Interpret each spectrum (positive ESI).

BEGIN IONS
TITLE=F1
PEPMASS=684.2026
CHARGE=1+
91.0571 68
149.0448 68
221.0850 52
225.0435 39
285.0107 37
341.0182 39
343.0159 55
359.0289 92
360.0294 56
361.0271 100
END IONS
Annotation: Reads as siloxane background ion. A better scan would help confirm this. Confidence 0.93. It comes off at 17.0 min.

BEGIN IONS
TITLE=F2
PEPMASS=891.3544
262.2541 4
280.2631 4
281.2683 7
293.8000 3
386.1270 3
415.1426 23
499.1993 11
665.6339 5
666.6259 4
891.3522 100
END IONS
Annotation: C53H58NaO7P2+; most likely C53H58O7P2 as [M+Na]+. No structure assigned. Another ion of the same compound would help confirm this. Confidence 0.74. It comes off at 17.0 min.

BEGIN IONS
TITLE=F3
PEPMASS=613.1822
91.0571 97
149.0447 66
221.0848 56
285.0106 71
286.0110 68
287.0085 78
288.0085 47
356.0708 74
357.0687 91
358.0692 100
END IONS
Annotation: Unknown. It comes off at 17.4 min.

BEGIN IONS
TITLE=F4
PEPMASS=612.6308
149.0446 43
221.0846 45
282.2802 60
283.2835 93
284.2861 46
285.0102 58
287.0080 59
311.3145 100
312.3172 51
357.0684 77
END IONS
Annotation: Unassigned. It comes off at 17.4 min.

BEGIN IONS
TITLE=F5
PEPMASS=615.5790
87.0441 5 C4H7O2+
89.0594 100
90.0628 16
133.0858 49
134.0892 12
239.2448 4
430.3445 4
455.9635 4
575.1242 4
615.5807 74 precursor
END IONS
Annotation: [M+Na]+ of C38H76N2O2; a weak lead is CCCCCCCCCCCCCCCCCC(=O)NCCNC(=O)CCCCCCCCCCCCCCCCC or something close to it. Another ion of the same compound would help confirm this. Confidence 0.57. It comes off at 17.4 min.

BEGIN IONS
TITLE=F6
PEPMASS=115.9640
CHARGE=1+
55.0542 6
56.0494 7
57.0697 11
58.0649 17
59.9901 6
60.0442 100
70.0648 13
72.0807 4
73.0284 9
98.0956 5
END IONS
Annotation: Not annotated. It comes off at 17.6 min.

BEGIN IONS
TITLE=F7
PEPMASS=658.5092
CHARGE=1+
87.0439 11 C4H7O2+
89.0594 100 C4H9O2+
133.0858 51 C6H13O3+
138.0828 4
177.1128 6 C8H17O4+
292.8823 3
END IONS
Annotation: C33H72NO11+; most likely C33H68O11 as [M+NH4]+. No structure assigned. Likely class: Organooxygen compounds. Confidence 0.78. It comes off at 18.1 min.
Structure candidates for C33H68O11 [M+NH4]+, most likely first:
  C13-Alcohol-10-ethoxylate, CCCCCCCCCCCCCOCCOCCOCCOCCOCCOCCOCCOCCOCCOCCO, p=23%
  CCCCCCCCCCCC(C)OCCOCCOCCOCCOCCOCCOCCOCCOCCOCCO, p=20%
  CC(C)CCCCCCCCCCOCCOCCOCCOCCOCCOCCOCCOCCOCCOCCO, p=5%
  something else, p=52%

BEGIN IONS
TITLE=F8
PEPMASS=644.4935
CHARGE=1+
87.0439 10 C4H7O2+
89.0594 100 C4H9O2+
133.0858 46 C6H13O3+
170.8280 5
177.1111 7 C8H17O4+
322.8470 5
569.1014 5
END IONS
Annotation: C32H70NO11+; most likely C32H66O11 as [M+NH4]+. No structure assigned. Likely class: Organooxygen compounds. Confidence 0.87. It comes off at 18.1 min.
Structure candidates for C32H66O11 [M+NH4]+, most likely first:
  CCCCCCCCCCCCOCCOCCOCCOCCOCCOCCOCCOCCOCCOCCO, p=24%
  CC(C)CC(C)CC(CC(C)C)OCCOCCOCCOCCOCCOCCOCCOCCOCCOCCO, p=6%
  CCCCCCCCCCC(C)OCCOCCOCCOCCOCCOCCOCCOCCOCCOCCO (in silico), p=4%
  something else, p=66%

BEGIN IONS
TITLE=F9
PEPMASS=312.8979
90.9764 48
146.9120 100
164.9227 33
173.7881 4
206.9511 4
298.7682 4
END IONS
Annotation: Reads as inorganic or metal-containing ion. Confidence 0.65. It comes off at 18.4 min.

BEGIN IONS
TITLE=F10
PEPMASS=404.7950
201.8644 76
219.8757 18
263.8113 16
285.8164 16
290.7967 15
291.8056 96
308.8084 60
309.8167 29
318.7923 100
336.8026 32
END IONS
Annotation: Reads as inorganic or metal-containing ion. Confidence 0.65. It comes off at 18.8 min.

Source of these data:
Source: Piper
Mass spectrometer: Orbitrap ID-X
Preparation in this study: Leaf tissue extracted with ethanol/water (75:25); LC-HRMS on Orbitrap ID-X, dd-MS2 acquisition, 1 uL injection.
Sample: extract: ethanol/water 75:25; method: LC-HRMS Orbitrap ID-X, dd-MS2, 1 uL injection; material: leaf
Project: Piper Plants LC-HRMS Screening
